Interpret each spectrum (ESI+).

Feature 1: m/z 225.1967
225.1967 100 C13H25N2O+ (precursor)
100.1123 44 C6H14N+ (loss of C7H11NO)
162.0078 21
84.9600 13
143.1181 9 C7H15N2O+ (loss of C6H10)
143.9971 8
83.0858 6 C6H11+ (loss of C7H14N2O)
61.0402 5
151.0396 5
180.0185 4
168.0771 3
102.9704 3
161.9699 3
117.9801 3
161.0966 2
160.9876 2
101.9500 2
179.1070 2
Call: [M+H]+ of C13H24N2O, probably Dicyclohexylurea, O=C(NC1CCCCC1)NC1CCCCC1. Retention time: 4.2 min.
Chance of each structure for C13H24N2O [M+H]+: Dicyclohexylurea, O=C(NC1CCCCC1)NC1CCCCC1 (90%); other (10%)

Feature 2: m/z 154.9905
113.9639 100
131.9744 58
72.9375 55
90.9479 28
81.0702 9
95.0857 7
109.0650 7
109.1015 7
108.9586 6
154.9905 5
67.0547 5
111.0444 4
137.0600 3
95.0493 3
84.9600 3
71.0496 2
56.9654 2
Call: Likely inorganic or metal-containing ion. Retention time: 4.2 min.

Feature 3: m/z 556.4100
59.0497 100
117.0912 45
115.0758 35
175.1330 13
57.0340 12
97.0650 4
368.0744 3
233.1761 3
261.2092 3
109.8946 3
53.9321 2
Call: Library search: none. Candidate ion formulas, none certain: C33H54N3O4+ 0.08. Small ions: 117.0912 C6H13O2+, 115.0758 C6H11O2+, 59.0497 C3H7O+, 57.0340 C3H5O+. Retention time: 4.3 min.

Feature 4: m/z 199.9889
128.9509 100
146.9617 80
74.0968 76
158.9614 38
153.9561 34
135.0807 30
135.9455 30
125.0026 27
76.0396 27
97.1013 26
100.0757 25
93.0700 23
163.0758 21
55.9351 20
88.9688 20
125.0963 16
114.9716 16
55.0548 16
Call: Likely inorganic or metal-containing ion. Retention time: 4.3 min.

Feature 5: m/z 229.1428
147.1171 100 C11H15+ (loss of CH6O4)
229.1423 88 C12H21O4+ (precursor)
165.1278 56 C11H17O+ (loss of CH2O2 + H2O)
81.0704 44 C6H9+ (loss of C6H12O4)
95.0856 38 C7H11+ (loss of C5H10O4)
91.0545 35 C7H7+ (loss of C5H14O4)
175.1123 33 C12H15O+ (loss of 3 H2O)
133.1013 31 C10H13+ (loss of C2H8O4)
123.1170 30 C9H15+ (loss of C3H6O4)
126.0915 29
185.1286 29
119.0857 27 C9H11+ (loss of C3H10O4)
105.0702 25 C8H9+ (loss of C4H12O4)
109.1013 22 C8H13+ (loss of C4H8O4)
109.0650 21 C7H9O+ (loss of C5H12O3)
193.1227 21 C12H17O2+ (loss of 2 H2O)
157.1021 12 C12H13+ (loss of H8O4)
151.0388 11
Call: Likely the lipid FA 12:2;O2 (C12H20O4, [M+H]+). Retention time: 4.4 min.

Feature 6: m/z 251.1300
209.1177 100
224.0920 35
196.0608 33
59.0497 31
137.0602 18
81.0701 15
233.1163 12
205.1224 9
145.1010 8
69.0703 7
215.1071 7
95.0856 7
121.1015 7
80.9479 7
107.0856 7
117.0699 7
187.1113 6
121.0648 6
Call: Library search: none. No formula scored well. Small ions: 145.1010 C11H13+, 137.0602 C8H9O2+, 121.1015 C9H13+, 117.0699 C9H9+, 107.0856 C8H11+, 95.0856 C7H11+, 81.0701 C6H9+, 69.0703 C5H9+, 59.0497 C3H7O+. Retention time: 4.4 min.

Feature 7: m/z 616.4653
59.0498 100 C3H7O+
117.0912 39 C6H13O2+
175.1333 16 C9H19O3+
57.0341 7 C3H5O+
233.1741 4
447.3482 3
115.0755 3
101.0962 2
Call: [M+NH4]+ of C30H62O11, probably PPG (10), CC(O)COC(C)COC(C)COC(C)COC(C)COC(C)COC(C)COC(C)COC(C)COC(C)CO. Retention time: 4.4 min.
Chance of each structure for C30H62O11 [M+NH4]+: PPG (10), CC(O)COC(C)COC(C)COC(C)COC(C)COC(C)COC(C)COC(C)COC(C)COC(C)CO (81%); CC(O)COC(C)COC(C)COC(C)COC(C)COCC(C)OCC(C)OCC(C)OCC(C)OCC(C)O (6%); other (13%)

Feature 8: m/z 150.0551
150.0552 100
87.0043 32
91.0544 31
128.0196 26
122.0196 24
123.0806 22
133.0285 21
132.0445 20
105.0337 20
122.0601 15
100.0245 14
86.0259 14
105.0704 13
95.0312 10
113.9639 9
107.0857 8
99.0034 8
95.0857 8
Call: Ion formula C8H8NO2+; adduct and structure open. Retention time: 4.5 min.

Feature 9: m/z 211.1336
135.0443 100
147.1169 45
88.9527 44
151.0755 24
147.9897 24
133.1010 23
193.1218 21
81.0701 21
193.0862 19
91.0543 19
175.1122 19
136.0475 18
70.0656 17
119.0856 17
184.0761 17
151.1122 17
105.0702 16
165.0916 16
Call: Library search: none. No formula scored well. Precursor loses 2 H2O to 175.1122, C2H6O to 165.0916, C2H4O2 to 151.1122, CH2O2 + H2O to 147.1169. Small ions: 165.0916 C10H13O2+, 151.1122 C10H15O+, 147.1169 C11H15+, 133.1010 C10H13+, 119.0856 C9H11+, 105.0702 C8H9+, 91.0543 C7H7+, 81.0701 C6H9+. Possible markers: 91.0543 (benzyl or tropylium). Retention time: 4.5 min.

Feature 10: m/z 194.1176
194.1179 100 C11H16NO2+ (precursor)
135.0443 52 C8H7O2+ (loss of C3H9N)
105.0338 20 C7H5O+ (loss of C4H11NO)
58.0657 16 C3H8N+ (loss of C8H8O2)
91.0544 9 C7H7+ (loss of C4H9NO2)
177.0549 7
133.1014 5 C10H13+ (loss of CH3NO2)
119.0496 5 C8H7O+ (loss of C3H9NO)
107.0492 4 C7H7O+ (loss of C4H9NO)
76.0396 4 C2H6NO2+ (loss of C9H10)
133.0650 4 C9H9O+ (loss of C2H7NO)
111.9682 4
153.0549 4
149.0599 4 C9H9O2+ (loss of C2H7N)
93.0701 4 C7H9+ (loss of C4H7NO2)
89.0599 4
135.1167 4 C10H15+ (loss of CHNO2)
135.0803 3 C9H11O+ (loss of C2H5NO)
Call: Tentative composition C11H16NO2+. Retention time: 4.5 min.

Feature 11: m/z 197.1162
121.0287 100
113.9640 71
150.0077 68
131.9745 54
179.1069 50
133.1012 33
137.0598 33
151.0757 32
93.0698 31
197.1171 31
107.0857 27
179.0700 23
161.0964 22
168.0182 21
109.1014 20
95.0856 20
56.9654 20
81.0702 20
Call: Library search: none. No formula scored well. Precursor loses CH2O2 + H2O to 133.1012. Small ions: 133.1012 C10H13+, 109.1014 C8H13+, 107.0857 C8H11+, 95.0856 C7H11+, 93.0698 C7H9+, 81.0702 C6H9+. Retention time: 4.5 min.

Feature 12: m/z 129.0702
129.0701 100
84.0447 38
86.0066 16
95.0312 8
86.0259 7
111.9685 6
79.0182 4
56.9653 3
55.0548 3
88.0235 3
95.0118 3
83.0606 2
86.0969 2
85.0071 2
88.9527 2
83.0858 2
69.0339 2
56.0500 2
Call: Tentative composition C10H9+. Retention time: 4.6 min.

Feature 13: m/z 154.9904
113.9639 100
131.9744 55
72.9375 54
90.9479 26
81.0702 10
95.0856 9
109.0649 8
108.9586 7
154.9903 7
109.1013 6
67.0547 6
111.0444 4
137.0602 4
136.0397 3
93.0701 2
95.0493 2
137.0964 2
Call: Likely inorganic or metal-containing ion. Retention time: 4.6 min.

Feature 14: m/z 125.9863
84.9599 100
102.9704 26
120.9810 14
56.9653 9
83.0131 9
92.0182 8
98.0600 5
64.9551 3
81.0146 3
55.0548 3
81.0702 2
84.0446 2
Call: Likely calcium adduct ion: CaC3H4NO2+. Retention time: 4.6 min.

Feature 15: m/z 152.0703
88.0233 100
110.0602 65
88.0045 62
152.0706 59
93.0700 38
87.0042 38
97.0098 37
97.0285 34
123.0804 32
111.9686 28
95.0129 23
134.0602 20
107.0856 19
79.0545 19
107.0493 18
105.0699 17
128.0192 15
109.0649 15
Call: Likely formula C8H9NO2 ([M+H]+, ion C8H10NO2+). Retention time: 4.6 min.

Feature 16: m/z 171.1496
171.1494 100 C9H19N2O+ (precursor)
89.0711 75 C3H9N2O+ (loss of C6H10)
105.0336 68
88.9527 61
72.0447 55 C3H6NO+ (loss of C6H13N)
83.0857 31 C6H11+ (loss of C3H8N2O)
150.0077 30
55.0548 26 C4H7+ (loss of C5H12N2O)
97.1014 24 C7H13+ (loss of C2H6N2O)
130.0501 20
148.9774 17
84.0447 15 C4H6NO+ (loss of C5H13N)
106.9633 15
95.0129 15
100.0758 14 C5H10NO+ (loss of C4H9N)
69.0703 11 C5H9+ (loss of C4H10N2O)
125.0965 10 C8H13O+ (loss of CH6N2)
97.0652 9 C6H9O+ (loss of C3H10N2)
Call: Tentative composition C9H19N2O+. Retention time: 4.6 min.

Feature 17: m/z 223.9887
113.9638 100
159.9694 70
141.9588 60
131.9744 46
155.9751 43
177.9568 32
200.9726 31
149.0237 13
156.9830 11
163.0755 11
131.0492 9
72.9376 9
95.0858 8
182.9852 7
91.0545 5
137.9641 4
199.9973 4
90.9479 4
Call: Likely inorganic or metal-containing ion. Retention time: 4.7 min.

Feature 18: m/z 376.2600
376.2601 100 C21H34N3O3+ (precursor)
302.1864 15 C17H24N3O2+ (loss of C4H10O)
57.0704 7 C4H9+
293.1847 7
209.1290 6 C11H17N2O2+ (loss of C10H17NO)
292.2024 4 C16H26N3O2+ (loss of C5H8O)
117.0699 2 C9H9+
275.1763 2 C16H23N2O2+ (loss of C5H11NO)
358.2507 1 C21H32N3O2+ (loss of H2O)
119.8974 1
126.0550 1 C6H8NO2+
218.1289 1 C12H16N3O+ (loss of C9H18O2)
303.1909 1
131.0267 1
220.8134 1
81.0705 1 C6H9+
305.8906 1
185.9606 1
Call: [M+H]+ of C21H33N3O3, probably CC(C)(C)C(=O)Nc1cc(NC(=O)C(C)(C)C)cc(NC(=O)C(C)(C)C)c1. Retention time: 4.7 min.
Chance of each structure for C21H33N3O3 [M+H]+: CC(C)(C)C(=O)Nc1cc(NC(=O)C(C)(C)C)cc(NC(=O)C(C)(C)C)c1 (75%); other (25%)

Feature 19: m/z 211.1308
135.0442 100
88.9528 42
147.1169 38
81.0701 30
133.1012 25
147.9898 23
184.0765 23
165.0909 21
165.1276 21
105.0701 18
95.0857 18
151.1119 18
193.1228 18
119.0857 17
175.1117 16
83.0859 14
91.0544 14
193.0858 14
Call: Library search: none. No formula scored well. Small ions: 83.0859 C6H11+. Retention time: 4.7 min.

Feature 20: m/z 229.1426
147.1170 100 C11H15+ (loss of CH6O4)
229.1424 94 C12H21O4+ (precursor)
165.1272 44 C11H17O+ (loss of CH2O2 + H2O)
81.0700 35 C6H9+ (loss of C6H12O4)
175.1116 34 C12H15O+ (loss of 3 H2O)
185.1285 29
123.1174 24 C9H15+ (loss of C3H6O4)
91.0546 23 C7H7+ (loss of C5H14O4)
133.1017 21 C10H13+ (loss of C2H8O4)
105.0702 20 C8H9+ (loss of C4H12O4)
121.1016 19 C9H13+ (loss of C3H8O4)
157.1017 18 C12H13+ (loss of H8O4)
193.1232 18 C12H17O2+ (loss of 2 H2O)
67.0550 17 C5H7+ (loss of C7H14O4)
126.0920 16
119.0860 15 C9H11+ (loss of C3H10O4)
109.0653 14 C7H9O+ (loss of C5H12O3)
95.0858 9 C7H11+ (loss of C5H10O4)
Call: Likely the lipid FA 12:2;O2 (C12H20O4, [M+H]+). Retention time: 4.7 min.

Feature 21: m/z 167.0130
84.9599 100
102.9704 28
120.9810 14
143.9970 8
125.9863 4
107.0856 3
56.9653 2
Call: Likely inorganic or metal-containing ion. Retention time: 4.8 min.

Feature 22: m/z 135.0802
107.0856 100 C8H11+ (loss of CO)
91.0544 35 C7H7+ (loss of C2H4O)
106.0653 22
135.0804 16 C9H11O+ (precursor)
105.0700 10 C8H9+ (loss of CH2O)
79.0546 9 C6H7+ (loss of C3H4O)
109.0649 8 C7H9O+ (loss of C2H2)
105.0338 7 C7H5O+ (loss of C2H6)
71.0296 5
108.0889 4
125.0602 3
93.0701 2
95.0494 2
Call: Likely formula C9H10O ([M+H]+, ion C9H11O+). Retention time: 4.8 min.
Chance of each structure for C9H10O [M+H]+: 3,4-Dimethylbenzaldehyde, Cc1ccc(C=O)cc1C (15%); 2,4-Dimethylbenzaldehyde, Cc1ccc(C=O)c(C)c1 (7%); 3,5-Dimethylbenzaldehyde, Cc1cc(C)cc(C=O)c1 (4%); other (74%)

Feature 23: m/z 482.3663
57.0341 100 C3H5O+
69.0452 86
157.1227 51 C9H17O2+
59.0497 29 C3H7O+
99.0806 22 C6H11O+
115.0756 18 C6H11O2+
119.0857 15 C9H11+
117.0913 9 C6H13O2+
81.0702 6 C6H9+
215.1642 6 C12H23O3+
135.0807 6 C9H11O+
101.0961 6 C6H13O+
175.1334 2
447.3463 2
Call: Likely formula C24H48O8 ([M+NH4]+, ion C24H52NO8+). Retention time: 4.8 min.
Chance of each structure for C24H48O8 [M+NH4]+: C=CCOCC(C)OCC(C)OCC(C)OCC(C)OCC(C)OCC(C)OCC(C)O (in silico) (22%); other (78%)

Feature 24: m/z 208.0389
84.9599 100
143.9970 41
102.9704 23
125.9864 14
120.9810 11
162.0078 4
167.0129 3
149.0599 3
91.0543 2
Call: Likely calcium adduct ion: CaC7H10N3O2+. Retention time: 4.8 min.

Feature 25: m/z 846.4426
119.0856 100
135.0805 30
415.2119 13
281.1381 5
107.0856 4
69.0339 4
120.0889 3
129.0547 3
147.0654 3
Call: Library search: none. No formula scored well. Small ions: 135.0805 C9H11O+, 119.0856 C9H11+. Retention time: 4.8 min.

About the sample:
MS platform: Q Exactive
Method: C18 positive ESI, Q Exactive
Run type: blank
Title: Amerindians UrbanizationGradient
Keywords: feces, urine, skin, urban
